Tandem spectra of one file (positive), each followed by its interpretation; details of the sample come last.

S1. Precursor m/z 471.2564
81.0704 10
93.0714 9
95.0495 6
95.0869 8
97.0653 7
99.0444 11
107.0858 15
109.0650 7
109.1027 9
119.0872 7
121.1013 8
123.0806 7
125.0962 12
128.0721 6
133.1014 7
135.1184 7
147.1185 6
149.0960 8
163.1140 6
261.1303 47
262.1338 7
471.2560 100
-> Small ions: 125.0962 C8H13O+, 123.0806 C8H11O+, 121.1013 C9H13+, 109.0650 C7H9O+, 107.0858 C8H11+, 99.0444 C5H7O2+, 97.0653 C6H9O+, 95.0495 C6H7O+, 81.0704 C6H9+. Formula: undetermined. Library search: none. tR 272 s.

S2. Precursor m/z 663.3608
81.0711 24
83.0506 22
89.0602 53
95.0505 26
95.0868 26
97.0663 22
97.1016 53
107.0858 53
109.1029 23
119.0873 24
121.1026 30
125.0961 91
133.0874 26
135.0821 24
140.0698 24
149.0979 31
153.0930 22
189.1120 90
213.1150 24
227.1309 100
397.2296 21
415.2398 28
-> Best ion formula, uncertain: C32H55O14+. A better scan would help confirm this. tR 273 s.

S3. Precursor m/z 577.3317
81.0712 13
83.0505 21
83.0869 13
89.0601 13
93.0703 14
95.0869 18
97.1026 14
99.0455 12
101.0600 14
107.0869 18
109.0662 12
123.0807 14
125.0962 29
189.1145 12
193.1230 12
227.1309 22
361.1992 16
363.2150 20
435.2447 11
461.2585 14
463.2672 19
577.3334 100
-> Best ion formula, uncertain: C30H50NaO9+. Another ion of the same compound would help confirm this. tR 273 s.

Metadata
Listed for the study as a whole: Homo sapiens, environmental samples
Mass spectrometer: Orbitrap (Q-Exactive)
Preparation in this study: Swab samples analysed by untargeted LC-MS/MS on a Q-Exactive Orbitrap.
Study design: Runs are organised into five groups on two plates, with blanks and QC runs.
This injection: material: swab
Repository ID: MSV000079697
